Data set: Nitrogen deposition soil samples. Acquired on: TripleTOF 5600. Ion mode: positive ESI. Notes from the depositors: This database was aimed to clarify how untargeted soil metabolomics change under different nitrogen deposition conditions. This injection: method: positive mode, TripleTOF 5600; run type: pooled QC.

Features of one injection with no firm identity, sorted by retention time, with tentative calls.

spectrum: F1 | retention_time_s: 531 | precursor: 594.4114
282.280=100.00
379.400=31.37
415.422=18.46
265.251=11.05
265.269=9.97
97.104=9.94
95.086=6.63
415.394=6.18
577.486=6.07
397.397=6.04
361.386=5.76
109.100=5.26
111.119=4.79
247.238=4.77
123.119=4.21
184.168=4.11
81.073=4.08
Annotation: Ion formula probably C30H61NO8P+. Class: Glycerophospholipids. A better scan would help confirm this. Estimated probability 0.70.
Peaks:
  m/z 95.086 C7H11+
  m/z 109.100 C8H13+
  m/z 111.119 C8H15+
  m/z 123.119 C9H15+
  m/z 265.251 C18H33O+
  m/z 282.280 C18H36NO+
  m/z 361.386 C26H49+
  m/z 415.394 C29H51O+ (loss of CH10NO7P)
Candidates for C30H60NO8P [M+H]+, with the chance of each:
  CCCCCCCCCCCCCCCC(=O)NCCOP(=O)(O)OCC(O)COC(=O)CCCCCCCC: 22%
  something else: 78%

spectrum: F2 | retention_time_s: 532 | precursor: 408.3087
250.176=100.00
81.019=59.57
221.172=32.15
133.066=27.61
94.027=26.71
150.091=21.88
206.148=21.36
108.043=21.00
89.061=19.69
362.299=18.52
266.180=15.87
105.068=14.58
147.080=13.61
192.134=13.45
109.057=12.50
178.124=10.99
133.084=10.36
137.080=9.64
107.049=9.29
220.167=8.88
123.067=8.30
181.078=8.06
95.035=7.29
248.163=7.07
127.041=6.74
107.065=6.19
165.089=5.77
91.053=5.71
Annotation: Ion formula probably C24H42NO4+. A better scan would help confirm this. Estimated probability 0.67.
Peaks:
  m/z 81.019 CH5O4+
  m/z 91.053 C7H7+
  m/z 94.027 C5H4NO+
  m/z 95.035 C2H7O4+
  m/z 105.068 C8H9+
  m/z 107.049 C7H7O+
  m/z 108.043 C6H6NO+
  m/z 123.067 C4H11O4+
  m/z 127.041 C6H7O3+
  m/z 133.066 C9H9O+
  m/z 137.080 C5H13O4+
  m/z 147.080 C10H11O+
  m/z 150.091 C9H12NO+
  m/z 178.124 C11H16NO+
  m/z 248.163 C15H22NO2+ (loss of C9H20O2)

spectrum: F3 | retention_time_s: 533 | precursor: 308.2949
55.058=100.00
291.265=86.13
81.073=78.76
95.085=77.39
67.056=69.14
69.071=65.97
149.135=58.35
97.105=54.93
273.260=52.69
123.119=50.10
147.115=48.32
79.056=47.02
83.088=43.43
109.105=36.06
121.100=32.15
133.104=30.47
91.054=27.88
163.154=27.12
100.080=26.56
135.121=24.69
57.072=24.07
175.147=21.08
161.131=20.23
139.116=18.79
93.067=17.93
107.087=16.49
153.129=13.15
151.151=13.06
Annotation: Ion formula probably C20H38NO+. A better scan would help confirm this. Much of the strong signal is not assigned to this ion.

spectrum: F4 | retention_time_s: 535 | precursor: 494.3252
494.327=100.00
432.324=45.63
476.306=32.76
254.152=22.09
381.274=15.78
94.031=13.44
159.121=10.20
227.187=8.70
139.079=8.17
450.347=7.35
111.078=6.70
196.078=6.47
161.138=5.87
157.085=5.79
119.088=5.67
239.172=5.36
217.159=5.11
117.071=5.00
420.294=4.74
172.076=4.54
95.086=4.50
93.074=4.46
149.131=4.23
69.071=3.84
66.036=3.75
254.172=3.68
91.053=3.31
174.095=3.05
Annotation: Fragments with one fitting formula: 69.071 C5H9+, 66.036 C4H4N+.

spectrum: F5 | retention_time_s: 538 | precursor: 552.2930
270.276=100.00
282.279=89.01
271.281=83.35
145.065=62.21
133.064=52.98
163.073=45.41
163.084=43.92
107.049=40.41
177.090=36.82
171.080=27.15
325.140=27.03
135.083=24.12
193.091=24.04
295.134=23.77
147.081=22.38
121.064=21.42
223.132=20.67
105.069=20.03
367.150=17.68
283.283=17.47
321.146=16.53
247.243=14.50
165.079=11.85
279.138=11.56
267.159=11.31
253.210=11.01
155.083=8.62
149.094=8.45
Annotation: Ion formula probably C32H42NO7+. A better scan would help confirm this.

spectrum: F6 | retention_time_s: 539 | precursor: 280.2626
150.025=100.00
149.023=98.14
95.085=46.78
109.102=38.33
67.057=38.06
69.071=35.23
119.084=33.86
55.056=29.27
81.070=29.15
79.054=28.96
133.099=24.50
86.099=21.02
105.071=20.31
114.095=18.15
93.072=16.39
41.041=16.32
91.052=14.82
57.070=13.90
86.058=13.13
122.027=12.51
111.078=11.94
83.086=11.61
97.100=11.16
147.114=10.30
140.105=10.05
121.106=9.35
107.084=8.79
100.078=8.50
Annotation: The ion is C18H34NO+. A better scan would help confirm this. Much of the strong signal is not assigned to this ion.

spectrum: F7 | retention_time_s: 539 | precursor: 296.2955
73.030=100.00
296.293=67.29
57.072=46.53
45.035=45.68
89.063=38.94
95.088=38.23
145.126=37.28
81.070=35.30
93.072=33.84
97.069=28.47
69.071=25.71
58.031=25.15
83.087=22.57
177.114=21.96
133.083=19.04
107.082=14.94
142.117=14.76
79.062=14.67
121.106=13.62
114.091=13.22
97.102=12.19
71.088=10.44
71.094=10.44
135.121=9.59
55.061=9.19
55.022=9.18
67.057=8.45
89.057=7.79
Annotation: The ion is C19H38NO+. A better scan would help confirm this. Much of the strong signal is not assigned to this ion.

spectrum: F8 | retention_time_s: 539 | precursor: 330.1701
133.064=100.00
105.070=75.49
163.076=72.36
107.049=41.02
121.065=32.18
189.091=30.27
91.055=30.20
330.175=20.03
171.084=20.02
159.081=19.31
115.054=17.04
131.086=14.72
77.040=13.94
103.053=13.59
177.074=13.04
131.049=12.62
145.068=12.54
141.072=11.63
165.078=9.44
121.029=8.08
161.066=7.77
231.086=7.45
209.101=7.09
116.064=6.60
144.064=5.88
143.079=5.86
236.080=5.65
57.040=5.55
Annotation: Tentatively c1cc(OCC2CO2)ccc1Cc1ccc(OCC2CO2)cc1 or a related isomer (C19H20O4, [M+NH4]+). Class: Benzene and substituted derivatives. Estimated probability 0.55.
Peaks:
  m/z 77.040 C6H5+
  m/z 91.055 C7H7+
  m/z 103.053 C8H7+
  m/z 105.070 C8H9+
  m/z 107.049 C7H7O+
  m/z 115.054 C9H7+
  m/z 121.029 C7H5O2+
  m/z 121.065 C8H9O+
  m/z 131.049 C9H7O+ (loss of C10H17NO3)
  m/z 131.086 C10H11+ (loss of C9H13NO4)
  m/z 133.064 C9H9O+ (loss of C10H15NO3)
  m/z 141.072 C11H9+ (loss of C8H15NO4)
  m/z 159.081 C11H11O+ (loss of C8H13NO3)
  m/z 163.076 C10H11O2+ (loss of C9H13NO2)
  m/z 189.091 C12H13O2+ (loss of C7H11NO2)
Candidates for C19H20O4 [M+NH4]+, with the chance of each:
  c1cc(OCC2CO2)ccc1Cc1ccc(OCC2CO2)cc1: 30%
  c1ccc(OCC2CO2)c(Cc2ccccc2OCC2CO2)c1: 12%
  c1ccc(OCC2CO2)c(Cc2ccc(OCC3CO3)cc2)c1: 7%
  something else: 51%

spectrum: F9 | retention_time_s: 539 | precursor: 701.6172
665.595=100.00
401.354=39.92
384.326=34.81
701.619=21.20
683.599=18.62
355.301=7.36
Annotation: Tentatively CCCCCCC(O)CCCCCCCCCCC(=O)NCc1cccc(CNC(=O)CCCCCCCCCCC(O)CCCCCC)c1 or a related isomer (C44H80N2O4, [M+H]+). Class: Fatty Acyls. Estimated probability 0.55.
Peaks:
  m/z 384.326 C26H42NO+
  m/z 401.354 C26H45N2O+
  m/z 665.595 C44H77N2O2+ (loss of 2 H2O)
  m/z 701.619 C44H81N2O4+ precursor
Candidates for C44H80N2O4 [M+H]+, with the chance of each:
  CCCCCCC(O)CCCCCCCCCCC(=O)NCc1cccc(CNC(=O)CCCCCCCCCCC(O)CCCCCC)c1: 55%
  CCCCCCC(O)CCCCCCCCCCC(=O)NCc1ccc(CNC(=O)CCCCCCCCCCC(O)CCCCCC)cc1: 5%
  something else: 40%

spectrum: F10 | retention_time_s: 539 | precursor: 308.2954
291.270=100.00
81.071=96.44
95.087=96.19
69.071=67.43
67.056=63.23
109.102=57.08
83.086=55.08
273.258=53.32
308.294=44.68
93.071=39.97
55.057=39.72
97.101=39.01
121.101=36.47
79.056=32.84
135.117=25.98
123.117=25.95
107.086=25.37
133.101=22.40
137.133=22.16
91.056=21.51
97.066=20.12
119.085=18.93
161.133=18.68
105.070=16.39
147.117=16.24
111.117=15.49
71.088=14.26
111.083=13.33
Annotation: Ion C20H38NO+, likely [M+H]+ of C20H37NO; structure open. Estimated probability 0.86.
Peaks:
  m/z 67.056 C5H7+
  m/z 69.071 C5H9+
  m/z 71.088 C5H11+
  m/z 81.071 C6H9+
  m/z 83.086 C6H11+
  m/z 91.056 C7H7+
  m/z 93.071 C7H9+
  m/z 95.087 C7H11+
  m/z 97.066 C6H9O+
  m/z 97.101 C7H13+
  m/z 105.070 C8H9+
  m/z 107.086 C8H11+
  m/z 109.102 C8H13+ (loss of C12H25NO)
  m/z 111.117 C8H15+ (loss of C12H23NO)
  m/z 119.085 C9H11+ (loss of C11H27NO)
  m/z 121.101 C9H13+ (loss of C11H25NO)
  m/z 123.117 C9H15+ (loss of C11H23NO)
  m/z 133.101 C10H13+ (loss of C10H25NO)
  m/z 135.117 C10H15+ (loss of C10H23NO)
  m/z 137.133 C10H17+ (loss of C10H21NO)
  m/z 147.117 C11H15+ (loss of C9H23NO)
  m/z 161.133 C12H17+ (loss of C8H21NO)
  m/z 273.258 C20H33+ (loss of H2O + NH3)
  m/z 291.270 C20H35O+ (loss of NH3)
  m/z 308.294 C20H38NO+ precursor

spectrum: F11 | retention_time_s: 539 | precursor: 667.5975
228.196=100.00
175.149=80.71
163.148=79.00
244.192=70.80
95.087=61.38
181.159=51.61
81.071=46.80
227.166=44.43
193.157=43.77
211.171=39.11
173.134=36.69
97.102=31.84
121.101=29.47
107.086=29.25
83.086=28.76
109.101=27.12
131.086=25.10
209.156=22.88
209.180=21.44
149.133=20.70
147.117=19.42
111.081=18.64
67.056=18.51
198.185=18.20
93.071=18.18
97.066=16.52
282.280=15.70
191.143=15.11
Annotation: Candidate ion formulas, none certain: C40H79N2O5+, score 0.25. Fragments with one fitting formula: 97.102 C7H13+, 95.087 C7H11+, 93.071 C7H9+, 83.086 C6H11+, 81.071 C6H9+, 67.056 C5H7+.

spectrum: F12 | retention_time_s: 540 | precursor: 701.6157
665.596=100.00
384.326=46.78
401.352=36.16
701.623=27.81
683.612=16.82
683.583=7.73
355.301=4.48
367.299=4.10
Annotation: Tentatively CCCCCCC(O)CCCCCCCCCCC(=O)NCc1cccc(CNC(=O)CCCCCCCCCCC(O)CCCCCC)c1 or a related isomer (C44H80N2O4, [M+H]+). Class: Fatty Acyls. Estimated probability 0.55.
Peaks:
  m/z 355.301 C25H39O+
  m/z 384.326 C26H42NO+
  m/z 401.352 C26H45N2O+
  m/z 665.596 C44H77N2O2+ (loss of 2 H2O)
  m/z 683.612 C44H79N2O3+ (loss of H2O)
  m/z 701.623 C44H81N2O4+ precursor
Candidates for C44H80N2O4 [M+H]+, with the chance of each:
  CCCCCCC(O)CCCCCCCCCCC(=O)NCc1cccc(CNC(=O)CCCCCCCCCCC(O)CCCCCC)c1: 55%
  CCCCCCC(O)CCCCCCCCCCC(=O)NCc1ccc(CNC(=O)CCCCCCCCCCC(O)CCCCCC)cc1: 5%
  something else: 40%

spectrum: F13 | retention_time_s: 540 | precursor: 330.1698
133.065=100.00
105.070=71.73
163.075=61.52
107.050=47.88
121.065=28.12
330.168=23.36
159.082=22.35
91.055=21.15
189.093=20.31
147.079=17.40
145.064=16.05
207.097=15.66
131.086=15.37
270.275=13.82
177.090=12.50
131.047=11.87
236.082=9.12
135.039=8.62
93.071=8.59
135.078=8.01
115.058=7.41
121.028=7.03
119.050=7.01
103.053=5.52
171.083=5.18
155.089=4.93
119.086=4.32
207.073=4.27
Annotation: Tentatively c1cc(OCC2CO2)ccc1Cc1ccc(OCC2CO2)cc1 or a related isomer (C19H20O4, [M+NH4]+). Class: Benzene and substituted derivatives. Estimated probability 0.56.
Peaks:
  m/z 91.055 C7H7+
  m/z 93.071 C7H9+
  m/z 103.053 C8H7+
  m/z 105.070 C8H9+
  m/z 107.050 C7H7O+
  m/z 119.050 C8H7O+
  m/z 119.086 C9H11+
  m/z 121.028 C7H5O2+
  m/z 121.065 C8H9O+
  m/z 131.086 C10H11+ (loss of C9H13NO4)
  m/z 133.065 C9H9O+ (loss of C10H15NO3)
  m/z 145.064 C10H9O+ (loss of C9H15NO3)
  m/z 147.079 C10H11O+ (loss of C9H13NO3)
  m/z 159.082 C11H11O+ (loss of C8H13NO3)
  m/z 163.075 C10H11O2+ (loss of C9H13NO2)
  m/z 177.090 C11H13O2+ (loss of C8H11NO2)
  m/z 189.093 C12H13O2+ (loss of C7H11NO2)
  m/z 330.168 C19H24NO4+ precursor
Candidates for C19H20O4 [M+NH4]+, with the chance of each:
  c1cc(OCC2CO2)ccc1Cc1ccc(OCC2CO2)cc1: 30%
  c1ccc(OCC2CO2)c(Cc2ccccc2OCC2CO2)c1: 12%
  c1ccc(OCC2CO2)c(Cc2ccc(OCC3CO3)cc2)c1: 7%
  something else: 51%

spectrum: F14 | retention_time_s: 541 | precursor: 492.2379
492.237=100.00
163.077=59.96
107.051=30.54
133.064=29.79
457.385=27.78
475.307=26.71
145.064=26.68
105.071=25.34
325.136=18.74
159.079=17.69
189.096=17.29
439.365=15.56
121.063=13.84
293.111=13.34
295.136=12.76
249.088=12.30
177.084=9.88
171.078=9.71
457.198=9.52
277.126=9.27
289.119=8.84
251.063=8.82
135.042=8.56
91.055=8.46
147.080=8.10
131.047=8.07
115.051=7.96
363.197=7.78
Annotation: The ion is C29H34NO6+. A better scan would help confirm this. Estimated probability 0.97.
Peaks:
  m/z 91.055 C7H7+
  m/z 105.071 C8H9+
  m/z 107.051 C7H7O+
  m/z 133.064 C9H9O+
  m/z 145.064 C10H9O+
  m/z 147.080 C10H11O+
  m/z 159.079 C11H11O+
  m/z 163.077 C10H11O2+
  m/z 277.126 C19H17O2+
  m/z 363.197 C24H27O3+ (loss of C5H7NO3)
  m/z 457.198 C29H29O5+ (loss of H2O + NH3)
  m/z 492.237 C29H34NO6+ precursor

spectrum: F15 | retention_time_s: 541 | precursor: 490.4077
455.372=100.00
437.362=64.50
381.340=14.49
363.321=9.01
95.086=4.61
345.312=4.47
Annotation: Tentatively the lipid MG 24:1;O2 (C27H52O6, [M+NH4]+). Estimated probability 0.54.
Peaks:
  m/z 95.086 C7H11+
  m/z 345.312 C24H41O+ (loss of C3H15NO5)
  m/z 381.340 C24H45O3+ (loss of C3H11NO3)
  m/z 437.362 C27H49O4+ (loss of 2 H2O + NH3)
  m/z 455.372 C27H51O5+ (loss of H2O + NH3)

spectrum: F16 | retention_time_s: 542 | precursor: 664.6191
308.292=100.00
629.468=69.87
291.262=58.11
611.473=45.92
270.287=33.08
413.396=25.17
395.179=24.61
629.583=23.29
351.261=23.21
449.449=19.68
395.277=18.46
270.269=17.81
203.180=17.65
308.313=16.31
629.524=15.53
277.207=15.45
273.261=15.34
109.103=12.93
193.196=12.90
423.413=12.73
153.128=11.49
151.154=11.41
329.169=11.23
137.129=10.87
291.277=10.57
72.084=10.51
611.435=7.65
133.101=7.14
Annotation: Losses from the precursor: H2O + NH3 to 629.583.

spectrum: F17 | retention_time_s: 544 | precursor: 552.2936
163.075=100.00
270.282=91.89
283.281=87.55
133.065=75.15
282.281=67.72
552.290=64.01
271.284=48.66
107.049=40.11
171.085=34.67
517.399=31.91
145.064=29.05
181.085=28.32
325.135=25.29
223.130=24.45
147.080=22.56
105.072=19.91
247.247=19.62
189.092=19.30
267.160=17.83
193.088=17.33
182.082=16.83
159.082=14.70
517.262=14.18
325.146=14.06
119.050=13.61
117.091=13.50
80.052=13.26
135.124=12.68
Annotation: Ion formula probably C32H42NO7+. A better scan would help confirm this. Estimated probability 0.76.
Peaks:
  m/z 107.049 C7H7O+
  m/z 117.091 C6H13O2+
  m/z 119.050 C8H7O+
  m/z 133.065 C9H9O+
  m/z 145.064 C10H9O+
  m/z 147.080 C10H11O+
  m/z 159.082 C11H11O+
  m/z 163.075 C10H11O2+
  m/z 181.085 C10H13O3+
  m/z 182.082 C9H12NO3+
  m/z 189.092 C12H13O2+
  m/z 193.088 C11H13O3+
  m/z 267.160 C15H23O4+
  m/z 325.146 C20H21O4+
  m/z 517.262 C32H37O6+ (loss of H2O + NH3)

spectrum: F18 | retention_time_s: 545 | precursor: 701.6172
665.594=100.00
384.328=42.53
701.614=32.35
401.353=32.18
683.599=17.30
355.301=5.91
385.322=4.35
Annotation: Tentatively CCCCCCC(O)CCCCCCCCCCC(=O)NCc1cccc(CNC(=O)CCCCCCCCCCC(O)CCCCCC)c1 or a related isomer (C44H80N2O4, [M+H]+). Class: Fatty Acyls. Estimated probability 0.55.
Peaks:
  m/z 384.328 C26H42NO+
  m/z 385.322 C25H41N2O+
  m/z 401.353 C26H45N2O+
  m/z 665.594 C44H77N2O2+ (loss of 2 H2O)
  m/z 701.614 C44H81N2O4+ precursor
Candidates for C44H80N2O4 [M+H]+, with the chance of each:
  CCCCCCC(O)CCCCCCCCCCC(=O)NCc1cccc(CNC(=O)CCCCCCCCCCC(O)CCCCCC)c1: 55%
  CCCCCCC(O)CCCCCCCCCCC(=O)NCc1ccc(CNC(=O)CCCCCCCCCCC(O)CCCCCC)cc1: 5%
  something else: 40%

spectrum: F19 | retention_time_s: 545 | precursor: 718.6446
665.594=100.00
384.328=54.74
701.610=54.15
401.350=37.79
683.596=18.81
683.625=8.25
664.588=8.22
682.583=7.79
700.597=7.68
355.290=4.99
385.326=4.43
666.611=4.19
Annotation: Ion formula probably C44H84N3O4+. A better scan would help confirm this. Estimated probability 0.81.
Peaks:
  m/z 385.326 C25H41N2O+
  m/z 665.594 C44H77N2O2+ (loss of 2 H2O + NH3)
  m/z 666.611 C40H80N3O4+ (loss of C4H4)
Candidates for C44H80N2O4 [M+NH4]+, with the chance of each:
  CCCCCCC(O)CCCCCCCCCCC(=O)NCc1cccc(CNC(=O)CCCCCCCCCCC(O)CCCCCC)c1: 27%
  CCCCCCC(O)CCCCCCCCCCC(=O)NCc1ccc(CNC(=O)CCCCCCCCCCC(O)CCCCCC)cc1: 6%
  something else: 67%
